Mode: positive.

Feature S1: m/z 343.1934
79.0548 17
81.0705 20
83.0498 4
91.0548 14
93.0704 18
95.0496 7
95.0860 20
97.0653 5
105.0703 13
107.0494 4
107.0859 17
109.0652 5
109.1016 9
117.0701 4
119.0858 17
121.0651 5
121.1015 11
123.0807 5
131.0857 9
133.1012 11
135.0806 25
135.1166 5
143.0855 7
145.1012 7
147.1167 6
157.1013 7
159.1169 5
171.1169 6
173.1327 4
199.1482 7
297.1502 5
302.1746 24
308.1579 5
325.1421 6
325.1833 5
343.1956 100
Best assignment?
Neutral losses: H2O to 325.1833, H2O + NH3 to 308.1579. Low-mass fragments fit 173.1327 C13H17+, 171.1169 C13H15+, 159.1169 C12H15+, 157.1013 C12H13+, 147.1167 C11H15+, 143.0855 C11H11+, 135.1166 C10H15+, 135.0806 C9H11O+, 131.0857 C10H11+, 121.0651 C8H9O+, 119.0858 C9H11+, 117.0701 C9H9+, 109.1016 C8H13+, 109.0652 C7H9O+, 107.0859 C8H11+, 107.0494 C7H7O+, 105.0703 C8H9+, 97.0653 C6H9O+, 95.0860 C7H11+, 95.0496 C6H7O+, 93.0704 C7H9+, 91.0548 C7H7+, 79.0548 C6H7+. Possible markers: 91.0548 (benzyl or tropylium). Formula: undetermined. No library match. RT = 6.0 min

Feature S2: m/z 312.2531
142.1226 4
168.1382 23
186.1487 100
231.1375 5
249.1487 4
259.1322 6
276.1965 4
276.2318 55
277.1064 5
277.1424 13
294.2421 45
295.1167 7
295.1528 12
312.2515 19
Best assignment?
C18H34NO3+; most likely C18H33NO3 as [M+H]+. No structure assigned. (p = 0.84). RT = 5.0 min.
Peaks: m/z 142.1226 C8H16NO+ | m/z 168.1382 C10H18NO+ | m/z 186.1487 C10H20NO2+ | m/z 276.2318 C18H30NO+ loss of 2 H2O | m/z 312.2515 C18H34NO3+ (precursor)

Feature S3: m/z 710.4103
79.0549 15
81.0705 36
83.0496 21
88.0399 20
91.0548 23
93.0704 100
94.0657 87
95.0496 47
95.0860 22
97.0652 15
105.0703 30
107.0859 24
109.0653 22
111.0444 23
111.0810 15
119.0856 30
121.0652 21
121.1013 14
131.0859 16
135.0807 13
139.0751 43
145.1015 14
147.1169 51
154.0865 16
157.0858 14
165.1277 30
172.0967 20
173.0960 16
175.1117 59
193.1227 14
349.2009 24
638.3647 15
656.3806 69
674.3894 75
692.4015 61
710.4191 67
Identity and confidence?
Neutral losses: H2O to 692.4015, 3 H2O to 656.3806. Formula candidates: C37H60NO12+ (90% of fragment height). Assuming C37H60NO12+: main product ions: 692.4015 C37H58NO11+, 674.3894 C37H56NO10+, 656.3806 C37H54NO9+, 349.2009 C20H29O5+, 193.1227 C12H17O2+, 175.1117 C12H15O+, 173.0960 C12H13O+, 172.0967 C8H14NO3+, 165.1277 C11H17O+, 157.0858 C8H13O3+, 154.0865 C8H12NO2+, 147.1169 C11H15+, 139.0751 C8H11O2+, 135.0807 C9H11O+, 131.0859 C10H11+, 121.0652 C8H9O+, 119.0856 C9H11+, 111.0810 C7H11O+, 111.0444 C6H7O2+, 109.0653 C7H9O+, 107.0859 C8H11+, 105.0703 C8H9+, 97.0652 C6H9O+, 95.0860 C7H11+, 95.0496 C6H7O+, 94.0657 C6H8N+, 93.0704 C7H9+, 91.0548 C7H7+, 88.0399 C3H6NO2+, 83.0496 C5H7O+, 81.0705 C6H9+, 79.0549 C6H7+. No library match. RT = 6.0 min

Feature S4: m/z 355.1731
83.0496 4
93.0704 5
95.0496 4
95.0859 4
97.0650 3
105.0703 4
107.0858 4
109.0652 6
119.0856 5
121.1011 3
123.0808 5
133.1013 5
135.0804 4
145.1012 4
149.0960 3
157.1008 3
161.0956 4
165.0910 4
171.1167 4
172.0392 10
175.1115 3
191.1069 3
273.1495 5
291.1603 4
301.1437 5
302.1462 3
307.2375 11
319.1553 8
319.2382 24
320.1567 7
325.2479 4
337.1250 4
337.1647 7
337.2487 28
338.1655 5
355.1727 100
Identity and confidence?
Ion formula probably C16H28NaO7+. The call may need more than this one scan. RT = 5.0 min

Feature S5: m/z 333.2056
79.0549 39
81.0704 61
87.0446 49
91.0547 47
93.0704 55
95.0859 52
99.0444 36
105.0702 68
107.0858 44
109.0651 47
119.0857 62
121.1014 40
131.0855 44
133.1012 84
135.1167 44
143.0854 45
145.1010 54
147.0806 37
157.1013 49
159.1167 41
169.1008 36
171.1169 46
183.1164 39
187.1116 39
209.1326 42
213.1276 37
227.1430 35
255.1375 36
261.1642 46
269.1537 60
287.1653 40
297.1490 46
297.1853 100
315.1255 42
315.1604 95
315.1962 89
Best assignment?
C20H29O4+; most likely C20H28O4 as [M+H]+. No structure assigned. (p = 0.84). RT = 5.1 min.
Peaks: m/z 79.0549 C6H7+ | m/z 81.0704 C6H9+ | m/z 87.0446 C4H7O2+ | m/z 91.0547 C7H7+ | m/z 93.0704 C7H9+ | m/z 95.0859 C7H11+ | m/z 99.0444 C5H7O2+ | m/z 105.0702 C8H9+ | m/z 107.0858 C8H11+ | m/z 109.0651 C7H9O+ | m/z 119.0857 C9H11+ | m/z 131.0855 C10H11+ | m/z 135.1167 C10H15+ | m/z 143.0854 C11H11+ | m/z 147.0806 C10H11O+ | m/z 157.1013 C12H13+ | m/z 159.1167 C12H15+ | m/z 169.1008 C13H13+ | m/z 171.1169 C13H15+ | m/z 183.1164 C14H15+ | m/z 187.1116 C13H15O+ | m/z 213.1276 C15H17O+ | m/z 227.1430 C16H19O+ | m/z 255.1375 C17H19O2+ loss of C3H10O2 | m/z 261.1642 C20H21+ loss of H8O4 | m/z 269.1537 C18H21O2+ loss of C2H8O2 | m/z 287.1653 C18H23O3+ loss of C2H6O | m/z 297.1853 C20H25O2+ loss of 2 H2O | m/z 315.1962 C20H27O3+ loss of H2O

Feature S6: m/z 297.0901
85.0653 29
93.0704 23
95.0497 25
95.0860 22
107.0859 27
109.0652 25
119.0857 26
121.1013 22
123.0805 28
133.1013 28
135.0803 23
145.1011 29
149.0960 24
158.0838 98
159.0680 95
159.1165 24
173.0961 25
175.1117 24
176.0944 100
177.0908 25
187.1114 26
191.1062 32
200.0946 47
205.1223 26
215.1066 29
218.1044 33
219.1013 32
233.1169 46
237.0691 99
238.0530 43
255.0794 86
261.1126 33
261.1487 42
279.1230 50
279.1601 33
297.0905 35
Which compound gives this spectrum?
Ion formula probably C13H17N2O4S+. The call may need more than this one scan. (p = 0.60). RT = 4.8 min.
Ranked candidates for C13H16N2O4S [M+H]+: 12% O=C(Cc1ccccc1)NCC(=O)NC(CS)C(=O)O (in silico) | 88% other
Peaks: m/z 85.0653 C5H9O+ | m/z 93.0704 C7H9+ | m/z 95.0497 C6H7O+ | m/z 95.0860 C7H11+ | m/z 107.0859 C8H11+ | m/z 109.0652 C7H9O+ | m/z 119.0857 C9H11+ | m/z 135.0803 C9H11O+ | m/z 149.0960 C10H13O+ | m/z 158.0838 C10H10N2+• | m/z 159.0680 C10H9NO+• | m/z 159.1165 C12H15+ | m/z 173.0961 C12H13O+ | m/z 175.1117 C12H15O+ | m/z 176.0944 C10H12N2O+• | m/z 177.0908 C11H13O2+ | m/z 191.1062 C12H15O2+ | m/z 200.0946 C12H12N2O+• | m/z 205.1223 C13H17O2+ loss of N2O2S | m/z 218.1044 C12H14N2O2+• | m/z 219.1013 C13H15O3+ loss of H2N2OS | m/z 237.0691 C11H13N2O2S+ loss of C2H4O2 | m/z 238.0530 C11H12NO3S+ loss of C2H5NO | m/z 255.0794 C11H15N2O3S+ loss of C2H2O | m/z 297.0905 C13H17N2O4S+ (precursor)

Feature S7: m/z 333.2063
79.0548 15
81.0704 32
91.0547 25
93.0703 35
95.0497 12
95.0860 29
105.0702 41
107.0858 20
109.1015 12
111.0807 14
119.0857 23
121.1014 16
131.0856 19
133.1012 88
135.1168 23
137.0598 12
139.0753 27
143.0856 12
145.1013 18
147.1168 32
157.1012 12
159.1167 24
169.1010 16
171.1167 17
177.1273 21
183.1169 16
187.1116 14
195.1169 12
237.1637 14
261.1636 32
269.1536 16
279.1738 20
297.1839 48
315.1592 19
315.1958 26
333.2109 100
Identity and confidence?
Neutral losses: H2O to 315.1958. Low-mass fragments fit 171.1167 C13H15+, 169.1010 C13H13+, 159.1167 C12H15+, 157.1012 C12H13+, 147.1168 C11H15+, 143.0856 C11H11+, 137.0598 C8H9O2+, 135.1168 C10H15+, 131.0856 C10H11+, 119.0857 C9H11+, 111.0807 C7H11O+, 109.1015 C8H13+, 107.0858 C8H11+, 105.0702 C8H9+, 95.0860 C7H11+, 95.0497 C6H7O+, 93.0703 C7H9+, 91.0547 C7H7+, 81.0704 C6H9+, 79.0548 C6H7+. Possible markers: 91.0547 (benzyl or tropylium). Formula: undetermined. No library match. RT = 6.0 min

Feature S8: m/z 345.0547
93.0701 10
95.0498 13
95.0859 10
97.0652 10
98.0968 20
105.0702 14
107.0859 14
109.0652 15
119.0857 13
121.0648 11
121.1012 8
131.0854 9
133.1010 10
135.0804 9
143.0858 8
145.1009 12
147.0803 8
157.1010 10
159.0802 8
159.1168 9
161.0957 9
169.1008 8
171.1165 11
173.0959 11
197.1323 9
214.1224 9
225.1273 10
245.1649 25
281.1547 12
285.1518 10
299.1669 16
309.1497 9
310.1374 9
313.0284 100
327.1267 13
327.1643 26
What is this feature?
Neutral losses: CH4O to 313.0284. Low-mass fragments fit 147.0803 C10H11O+, 143.0858 C11H11+, 135.0804 C9H11O+, 131.0854 C10H11+, 121.0648 C8H9O+, 119.0857 C9H11+, 109.0652 C7H9O+, 107.0859 C8H11+, 105.0702 C8H9+, 98.0968 C6H12N+, 97.0652 C6H9O+, 95.0859 C7H11+, 93.0701 C7H9+. Formula: undetermined. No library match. RT = 5.0 min

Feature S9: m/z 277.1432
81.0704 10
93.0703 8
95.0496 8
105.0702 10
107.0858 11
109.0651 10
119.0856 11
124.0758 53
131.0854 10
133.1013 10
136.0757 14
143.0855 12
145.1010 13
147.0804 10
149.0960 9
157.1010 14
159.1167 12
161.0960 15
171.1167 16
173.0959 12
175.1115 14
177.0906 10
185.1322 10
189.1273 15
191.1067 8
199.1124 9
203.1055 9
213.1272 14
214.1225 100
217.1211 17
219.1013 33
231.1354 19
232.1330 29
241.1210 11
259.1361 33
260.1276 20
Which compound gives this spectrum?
Neutral losses: CH2O2 + H2O to 213.1272. Low-mass fragments fit 173.0959 C12H13O+, 171.1167 C13H15+, 161.0960 C11H13O+, 159.1167 C12H15+, 157.1010 C12H13+, 149.0960 C10H13O+, 147.0804 C10H11O+, 143.0855 C11H11+, 131.0854 C10H11+, 124.0758 C7H10NO+, 119.0856 C9H11+, 109.0651 C7H9O+, 107.0858 C8H11+, 105.0702 C8H9+, 95.0496 C6H7O+, 93.0703 C7H9+, 81.0704 C6H9+. Formula: undetermined. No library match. RT = 5.7 min

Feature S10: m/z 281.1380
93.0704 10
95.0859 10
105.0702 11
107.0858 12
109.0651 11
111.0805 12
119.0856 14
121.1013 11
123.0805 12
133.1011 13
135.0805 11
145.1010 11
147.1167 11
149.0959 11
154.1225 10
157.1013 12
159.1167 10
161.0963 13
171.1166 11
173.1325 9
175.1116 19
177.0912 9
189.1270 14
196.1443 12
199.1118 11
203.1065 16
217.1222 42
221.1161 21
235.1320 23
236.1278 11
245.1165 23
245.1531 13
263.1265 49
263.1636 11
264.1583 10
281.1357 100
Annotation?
Neutral losses: 2 H2O to 245.1165, CH2O2 + H2O to 217.1222, C6H10O4 to 135.0805, C6H10O5 to 119.0856. Low-mass fragments fit 173.1325 C13H17+, 159.1167 C12H15+, 157.1013 C12H13+, 149.0959 C10H13O+, 147.1167 C11H15+, 135.0805 C9H11O+, 119.0856 C9H11+, 111.0805 C7H11O+, 109.0651 C7H9O+, 107.0858 C8H11+, 105.0702 C8H9+, 95.0859 C7H11+, 93.0704 C7H9+. Formula: undetermined. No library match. RT = 5.2 min

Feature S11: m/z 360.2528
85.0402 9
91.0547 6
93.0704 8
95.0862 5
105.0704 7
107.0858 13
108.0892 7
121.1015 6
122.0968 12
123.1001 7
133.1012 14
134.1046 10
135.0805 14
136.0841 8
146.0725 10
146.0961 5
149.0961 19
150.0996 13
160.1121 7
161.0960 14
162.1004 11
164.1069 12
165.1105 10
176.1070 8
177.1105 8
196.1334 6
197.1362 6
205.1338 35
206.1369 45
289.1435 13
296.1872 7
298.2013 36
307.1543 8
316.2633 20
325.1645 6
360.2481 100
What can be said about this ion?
Neutral losses: CO2 to 316.2633. Low-mass fragments fit 164.1069 C10H14NO+, 161.0960 C11H13O+, 160.1121 C11H14N+, 149.0961 C10H13O+, 135.0805 C9H11O+, 122.0968 C8H12N+, 107.0858 C8H11+, 105.0704 C8H9+, 93.0704 C7H9+, 91.0547 C7H7+, 85.0402 C3H5N2O+. Formula: undetermined. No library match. RT = 5.5 min

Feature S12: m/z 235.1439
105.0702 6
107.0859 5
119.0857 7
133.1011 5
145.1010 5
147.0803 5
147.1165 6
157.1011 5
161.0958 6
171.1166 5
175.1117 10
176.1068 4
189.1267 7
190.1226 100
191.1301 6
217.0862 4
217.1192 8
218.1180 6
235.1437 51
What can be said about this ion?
C13H19N2O2+; most likely C13H18N2O2 as [M+H]+. No structure assigned. (p = 0.86). RT = 4.9 min.
Peaks: m/z 105.0702 C8H9+ | m/z 107.0859 C8H11+ | m/z 119.0857 C9H11+ | m/z 147.0803 C10H11O+ loss of C3H8N2O | m/z 147.1165 C11H15+ loss of C2H4N2O2 | m/z 157.1011 C12H13+ loss of CH6N2O2 | m/z 161.0958 C11H13O+ loss of C2H6N2O | m/z 175.1117 C12H15O+ loss of CH4N2O | m/z 176.1068 C11H14NO+ loss of C2H5NO | m/z 190.1226 C12H16NO+ loss of CH3NO | m/z 218.1180 C13H16NO2+ loss of NH3 | m/z 235.1437 C13H19N2O2+ (precursor)

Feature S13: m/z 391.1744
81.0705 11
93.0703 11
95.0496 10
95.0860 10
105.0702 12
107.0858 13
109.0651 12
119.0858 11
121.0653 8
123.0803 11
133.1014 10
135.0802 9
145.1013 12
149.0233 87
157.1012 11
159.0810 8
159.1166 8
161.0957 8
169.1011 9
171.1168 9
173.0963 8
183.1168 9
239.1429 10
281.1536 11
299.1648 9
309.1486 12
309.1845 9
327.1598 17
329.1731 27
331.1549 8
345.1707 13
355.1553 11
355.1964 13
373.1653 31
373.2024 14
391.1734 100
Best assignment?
Neutral losses: H2O to 373.1653, 2 H2O to 355.1553, CH2O2 to 345.1707, CH2O2 + H2O to 327.1598. Low-mass fragments fit 171.1168 C13H15+, 169.1011 C13H13+, 159.1166 C12H15+, 157.1012 C12H13+, 149.0233 C8H5O3+, 135.0802 C9H11O+, 121.0653 C8H9O+, 119.0858 C9H11+, 109.0651 C7H9O+, 107.0858 C8H11+, 105.0702 C8H9+, 95.0860 C7H11+, 95.0496 C6H7O+, 93.0703 C7H9+, 81.0705 C6H9+. Possible markers: 149.0233 (phthalate). Formula: undetermined. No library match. RT = 5.6 min

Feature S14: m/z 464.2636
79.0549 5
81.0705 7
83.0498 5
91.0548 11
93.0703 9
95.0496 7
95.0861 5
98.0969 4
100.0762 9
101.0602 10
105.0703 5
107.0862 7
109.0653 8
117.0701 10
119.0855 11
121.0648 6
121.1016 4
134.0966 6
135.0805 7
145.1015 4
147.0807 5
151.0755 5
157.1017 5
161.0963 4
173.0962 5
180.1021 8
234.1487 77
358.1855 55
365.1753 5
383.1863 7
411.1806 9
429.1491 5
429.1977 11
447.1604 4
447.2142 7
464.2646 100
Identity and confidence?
The ion is C25H38NO7+. This scan alone may not settle the call. (p = 0.91). RT = 5.6 min.
Peaks: m/z 79.0549 C6H7+ | m/z 81.0705 C6H9+ | m/z 83.0498 C5H7O+ | m/z 91.0548 C7H7+ | m/z 93.0703 C7H9+ | m/z 95.0496 C6H7O+ | m/z 95.0861 C7H11+ | m/z 98.0969 C6H12N+ | m/z 100.0762 C5H10NO+ | m/z 101.0602 C5H9O2+ | m/z 105.0703 C8H9+ | m/z 107.0862 C8H11+ | m/z 109.0653 C7H9O+ | m/z 117.0701 C9H9+ | m/z 119.0855 C9H11+ | m/z 121.0648 C8H9O+ | m/z 134.0966 C9H12N+ | m/z 135.0805 C9H11O+ | m/z 147.0807 C10H11O+ | m/z 151.0755 C9H11O2+ | m/z 157.1017 C12H13+ | m/z 161.0963 C11H13O+ | m/z 173.0962 C12H13O+ | m/z 180.1021 C10H14NO2+ | m/z 234.1487 C14H20NO2+ | m/z 365.1753 C23H25O4+ loss of C2H13NO3 | m/z 383.1863 C23H27O5+ loss of C2H11NO2 | m/z 464.2646 C25H38NO7+ (precursor)

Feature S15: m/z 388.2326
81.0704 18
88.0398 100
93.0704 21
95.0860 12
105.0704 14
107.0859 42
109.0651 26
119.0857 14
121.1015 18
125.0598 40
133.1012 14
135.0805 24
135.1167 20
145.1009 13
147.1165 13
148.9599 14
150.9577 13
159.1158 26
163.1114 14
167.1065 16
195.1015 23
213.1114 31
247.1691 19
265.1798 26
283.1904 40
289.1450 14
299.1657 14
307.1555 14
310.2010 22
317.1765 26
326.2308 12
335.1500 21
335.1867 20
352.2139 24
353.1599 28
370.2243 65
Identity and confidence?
Low-mass fragments fit 135.1167 C10H15+, 135.0805 C9H11O+, 125.0598 C7H9O2+, 119.0857 C9H11+, 109.0651 C7H9O+, 107.0859 C8H11+, 105.0704 C8H9+, 95.0860 C7H11+, 93.0704 C7H9+, 88.0398 C3H6NO2+, 81.0704 C6H9+. Formula: undetermined. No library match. RT = 5.2 min

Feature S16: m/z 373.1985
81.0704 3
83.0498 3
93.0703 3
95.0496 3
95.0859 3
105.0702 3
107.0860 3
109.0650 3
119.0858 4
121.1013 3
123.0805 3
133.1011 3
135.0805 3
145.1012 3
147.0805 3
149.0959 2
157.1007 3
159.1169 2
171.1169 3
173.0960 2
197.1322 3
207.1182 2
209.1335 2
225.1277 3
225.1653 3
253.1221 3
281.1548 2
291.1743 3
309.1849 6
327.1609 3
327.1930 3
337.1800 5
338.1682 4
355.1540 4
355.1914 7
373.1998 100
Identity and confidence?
Ion formula probably C20H30NaO5+. (p = 0.69). RT = 6.0 min.
Peaks: m/z 81.0704 C6H9+ | m/z 83.0498 C5H7O+ | m/z 93.0703 C7H9+ | m/z 95.0496 C6H7O+ | m/z 95.0859 C7H11+ | m/z 105.0702 C8H9+ | m/z 107.0860 C8H11+ | m/z 109.0650 C7H9O+ | m/z 119.0858 C9H11+ | m/z 135.0805 C9H11O+ | m/z 147.0805 C10H11O+ | m/z 149.0959 C10H13O+ | m/z 157.1007 C12H13+ | m/z 159.1169 C12H15+ | m/z 171.1169 C13H15+ | m/z 173.0960 C12H13O+ | m/z 197.1322 C15H17+ | m/z 253.1221 C17H17O2+ | m/z 281.1548 C19H21O2+ loss of CH9NaO3 | m/z 327.1930 C19H28NaO3+ loss of CH2O2 | m/z 373.1998 C20H30NaO5+ (precursor)

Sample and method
Source given for the study: environmental samples
Mass spectrometer: Q Exactive
Sample: storage ph: 7; material: seawater extracted on PPL resin; dose: 1 ng; time: 20 h; treatment: xenobiotic mix spike; setting: coastal seawater pier
Title: Ocean Xenobiotoc PPL Extraction Efficiency Experiment
Tags: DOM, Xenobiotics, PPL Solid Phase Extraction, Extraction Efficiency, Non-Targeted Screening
